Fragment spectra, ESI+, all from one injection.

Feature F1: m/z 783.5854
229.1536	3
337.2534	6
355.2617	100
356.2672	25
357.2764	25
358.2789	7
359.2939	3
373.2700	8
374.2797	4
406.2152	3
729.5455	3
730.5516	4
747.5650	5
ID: [M+H]+ of C48H78O8; a weak lead is CC(CCC(=O)O)C1CCC2C3C(O)CC4CC(OC(=O)CCC(C)C5CCC6C7C(O)CC8CC(O)CCC8(C)C7CC(O)C56C)CCC4(C)C3CCC12C or something close to it. Confidence 0.51. Retention time: 7.4 min.
Peak assignments: 355.2617: C24H35O2+; 357.2764: C24H37O2+; 373.2700: C24H37O3+
Ranked candidates for C48H78O8 [M+H]+: 0.25 CC(CCC(=O)O)C1CCC2C3C(O)CC4CC(OC(=O)CCC(C)C5CCC6C7C(O)CC8CC(O)CCC8(C)C7CC(O)C56C)CCC4(C)C3CCC12C; 0.12 CC(CCC(=O)OC1CCC2(C)C(C1)CC(O)C1C2CC(O)C2(C)C(C(C)CCC(=O)O)CCC12)C1CCC2C3CCC4CC(O)CCC4(C)C3CC(O)C12C; 0.07 CC(CCC(=O)OC1CCC2(C)C(C1)CC(O)C1C2CC(O)C2(C)C(C(C)CCC(=O)O)CCC12)C1CCC2C3C(O)CC4CC(O)CCC4(C)C3CCC12C; 0.56 not listed

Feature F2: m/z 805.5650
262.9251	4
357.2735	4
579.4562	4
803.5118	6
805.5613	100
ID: Best ion formula, uncertain: C48H78NaO8+. This ion alone may not settle the call. Retention time: 7.5 min.

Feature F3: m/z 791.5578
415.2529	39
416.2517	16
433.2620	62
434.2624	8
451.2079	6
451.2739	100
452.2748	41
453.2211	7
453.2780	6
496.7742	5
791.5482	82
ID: Best ion formula, uncertain: C48H80KO6+. This ion alone may not settle the call. Some main peaks are unassigned, so the spectrum may be mixed. Retention time: 7.0 min.

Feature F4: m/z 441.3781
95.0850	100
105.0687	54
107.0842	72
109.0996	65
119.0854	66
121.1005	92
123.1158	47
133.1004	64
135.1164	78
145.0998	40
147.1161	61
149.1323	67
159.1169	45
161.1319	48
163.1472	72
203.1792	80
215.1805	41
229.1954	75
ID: Ion formula C30H49O2+; adduct and structure open. Class: Prenol lipids. A better scan would help confirm this. Confidence 0.92. Retention time: 7.3 min.
Peak assignments: 95.0850: C7H11+; 105.0687: C8H9+; 107.0842: C8H11+; 109.0996: C8H13+; 119.0854: C9H11+; 121.1005: C9H13+; 123.1158: C9H15+; 133.1004: C10H13+; 135.1164: C10H15+; 145.0998: C11H13+; 147.1161: C11H15+; 149.1323: C11H17+; 159.1169: C12H15+; 161.1319: C12H17+; 163.1472: C12H19+; 203.1792: C15H23+; 215.1805: C16H23+; 229.1954: C17H25+

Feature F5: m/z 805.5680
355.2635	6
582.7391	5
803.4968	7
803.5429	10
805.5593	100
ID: Best ion formula, uncertain: C48H78NaO8+. This ion alone may not settle the call. Retention time: 7.5 min.

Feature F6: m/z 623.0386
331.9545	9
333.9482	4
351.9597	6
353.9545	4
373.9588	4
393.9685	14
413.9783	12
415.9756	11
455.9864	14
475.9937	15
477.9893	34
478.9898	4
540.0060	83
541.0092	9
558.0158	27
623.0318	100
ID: Reads as inorganic or metal-containing ion. A better scan would help confirm this. Confidence 0.78. Retention time: 6.4 min.

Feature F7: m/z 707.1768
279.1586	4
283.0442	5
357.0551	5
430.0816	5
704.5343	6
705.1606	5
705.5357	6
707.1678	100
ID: Best ion formula, uncertain: C30H36NaO18+. This ion alone may not settle the call. Confidence 0.66. Retention time: 9.5 min.
Peak assignments: 279.1586: C16H23O4+

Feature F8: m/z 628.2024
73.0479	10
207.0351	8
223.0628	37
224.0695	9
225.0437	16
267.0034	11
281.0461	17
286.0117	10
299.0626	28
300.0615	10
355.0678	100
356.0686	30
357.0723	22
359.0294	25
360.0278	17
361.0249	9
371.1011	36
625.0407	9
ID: Reads as siloxane background ion. A better scan would help confirm this. Confidence 0.92. Retention time: 9.0 min.

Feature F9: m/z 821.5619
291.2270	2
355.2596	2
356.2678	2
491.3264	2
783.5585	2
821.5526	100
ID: Likely formula C48H78O9 ([M+Na]+, ion C48H78NaO9+). This ion alone may not settle the call. Confidence 0.79. Retention time: 6.8 min.
Peak assignments: 491.3264: C27H48NaO6+; 821.5526: C48H78NaO9+ (precursor)

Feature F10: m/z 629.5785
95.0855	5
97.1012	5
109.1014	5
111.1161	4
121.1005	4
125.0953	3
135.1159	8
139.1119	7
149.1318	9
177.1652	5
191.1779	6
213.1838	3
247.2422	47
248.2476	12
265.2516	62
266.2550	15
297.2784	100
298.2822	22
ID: Ion formula C38H77O6+; adduct and structure open. A better scan would help confirm this. Confidence 0.92. Retention time: 8.1 min.
Peak assignments: 95.0855: C7H11+; 97.1012: C7H13+; 109.1014: C8H13+; 121.1005: C9H13+; 135.1159: C10H15+; 139.1119: C9H15O+; 149.1318: C11H17+; 191.1779: C14H23+; 247.2422: C18H31+; 265.2516: C18H33O+; 297.2784: C19H37O2+

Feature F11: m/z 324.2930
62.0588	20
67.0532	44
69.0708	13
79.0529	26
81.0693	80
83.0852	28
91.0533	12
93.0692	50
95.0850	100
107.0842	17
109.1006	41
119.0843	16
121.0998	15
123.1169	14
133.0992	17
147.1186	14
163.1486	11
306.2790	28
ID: Best ion formula, uncertain: C20H38NO2+. Confidence 0.80. Retention time: 7.2 min.
Peak assignments: 67.0532: C5H7+; 69.0708: C5H9+; 79.0529: C6H7+; 81.0693: C6H9+; 83.0852: C6H11+; 91.0533: C7H7+; 93.0692: C7H9+; 95.0850: C7H11+; 107.0842: C8H11+; 109.1006: C8H13+; 119.0843: C9H11+; 121.0998: C9H13+; 123.1169: C9H15+; 133.0992: C10H13+ (loss of C10H25NO2); 163.1486: C12H19+ (loss of C8H19NO2); 306.2790: C20H36NO+ (loss of H2O)

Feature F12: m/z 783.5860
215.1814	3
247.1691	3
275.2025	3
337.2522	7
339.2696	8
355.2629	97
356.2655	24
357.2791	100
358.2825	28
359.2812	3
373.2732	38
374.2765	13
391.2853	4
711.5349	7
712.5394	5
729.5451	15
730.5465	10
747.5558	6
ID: [M+H]+ of C48H78O8; a weak lead is CC(CCC(=O)O)C1CCC2C3C(O)CC4CC(OC(=O)CCC(C)C5CCC6C7C(O)CC8CC(O)CCC8(C)C7CC(O)C56C)CCC4(C)C3CCC12C or something close to it. Confidence 0.51. Retention time: 7.6 min.
Peak assignments: 337.2522: C24H33O+; 339.2696: C24H35O+; 355.2629: C24H35O2+; 357.2791: C24H37O2+; 373.2732: C24H37O3+; 391.2853: C24H39O4+; 711.5349: C48H71O4+ (loss of H8O4); 729.5451: C48H73O5+ (loss of 3 H2O); 747.5558: C48H75O6+ (loss of 2 H2O)
Ranked candidates for C48H78O8 [M+H]+: 0.24 CC(CCC(=O)O)C1CCC2C3C(O)CC4CC(OC(=O)CCC(C)C5CCC6C7C(O)CC8CC(O)CCC8(C)C7CC(O)C56C)CCC4(C)C3CCC12C; 0.12 CC(CCC(=O)OC1CCC2(C)C(C1)CC(O)C1C2CC(O)C2(C)C(C(C)CCC(=O)O)CCC12)C1CCC2C3CCC4CC(O)CCC4(C)C3CC(O)C12C; 0.07 CC(CCC(=O)OC1CCC2(C)C(C1)CC(O)C1C2CC(O)C2(C)C(C(C)CCC(=O)O)CCC12)C1CCC2C3C(O)CC4CC(O)CCC4(C)C3CCC12C; 0.57 not listed

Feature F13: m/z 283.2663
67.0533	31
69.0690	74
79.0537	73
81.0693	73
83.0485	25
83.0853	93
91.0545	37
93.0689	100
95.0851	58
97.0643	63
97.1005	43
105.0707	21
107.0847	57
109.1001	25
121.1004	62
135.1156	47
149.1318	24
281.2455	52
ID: Likely formula C18H34O2 ([M+H]+, ion C18H35O2+). A better scan would help confirm this. Confidence 0.78. Retention time: 7.2 min.
Peak assignments: 67.0533: C5H7+; 69.0690: C5H9+; 79.0537: C6H7+; 81.0693: C6H9+; 83.0485: C5H7O+; 83.0853: C6H11+; 91.0545: C7H7+ (loss of C11H28O2); 93.0689: C7H9+ (loss of C11H26O2); 95.0851: C7H11+ (loss of C11H24O2); 97.0643: C6H9O+ (loss of C12H26O); 97.1005: C7H13+ (loss of C11H22O2); 105.0707: C8H9+ (loss of C10H26O2); 107.0847: C8H11+ (loss of C10H24O2); 109.1001: C8H13+ (loss of C10H22O2); 121.1004: C9H13+ (loss of C9H22O2); 135.1156: C10H15+ (loss of C8H20O2); 149.1318: C11H17+ (loss of C7H18O2)

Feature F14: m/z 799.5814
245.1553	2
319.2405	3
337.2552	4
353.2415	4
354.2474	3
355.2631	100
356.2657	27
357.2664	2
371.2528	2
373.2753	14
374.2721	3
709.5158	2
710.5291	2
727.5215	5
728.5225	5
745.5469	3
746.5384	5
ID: [M+H]+ of C48H78O9; a weak lead is CC(CCC(=O)OC1CCC2(C)C(C1)CC(O)C1C2CC(O)C2(C)C(C(C)CCC(=O)O)CCC12)C1CCC2C3C(O)CC4CC(O)CCC4(C)C3CC(O)C12C or something close to it. Confidence 0.51. Retention time: 6.7 min.
Peak assignments: 355.2631: C24H35O2+; 373.2753: C24H37O3+; 727.5215: C48H71O5+ (loss of H8O4)
Ranked candidates for C48H78O9 [M+H]+: 0.38 CC(CCC(=O)OC1CCC2(C)C(C1)CC(O)C1C2CC(O)C2(C)C(C(C)CCC(=O)O)CCC12)C1CCC2C3C(O)CC4CC(O)CCC4(C)C3CC(O)C12C; 0.32 CC(CCC(=O)OC(=O)CCC(C)C1CCC2C3C(O)CC4CC(O)CCC4(C)C3CC(O)C12C)C1CCC2C3C(O)CC4CC(O)CCC4(C)C3CC(O)C12C; 0.30 not listed

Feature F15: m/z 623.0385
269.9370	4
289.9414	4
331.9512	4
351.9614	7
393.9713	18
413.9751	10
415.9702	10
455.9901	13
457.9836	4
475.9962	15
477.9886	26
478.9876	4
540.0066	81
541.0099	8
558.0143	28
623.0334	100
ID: Reads as inorganic or metal-containing ion. A better scan would help confirm this. Confidence 0.77. Retention time: 8.0 min.

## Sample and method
Organism: Homo sapiens
MS platform: maXis
Preparation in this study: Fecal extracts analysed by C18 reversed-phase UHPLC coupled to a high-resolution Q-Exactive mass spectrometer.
Material: feces
Clinical group: Crohn's disease
Data set: IBD Severity Part 2 Human Samples
Keywords: Human, IBD, Fecal, Serum
MassIVE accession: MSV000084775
